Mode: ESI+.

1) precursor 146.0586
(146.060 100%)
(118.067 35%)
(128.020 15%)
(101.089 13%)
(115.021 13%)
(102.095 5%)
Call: Ion formula probably C9H8NO+. A better scan would help confirm this. RT 1.3 min.

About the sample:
Organism or sample type: Homo sapiens
Mass spectrometer: maXis
Preparation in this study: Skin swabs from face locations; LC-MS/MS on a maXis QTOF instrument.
Sample: time: day 1, 4 hours after first use; treatment: Colgate facial cleanser; material: facial skin swab
Study: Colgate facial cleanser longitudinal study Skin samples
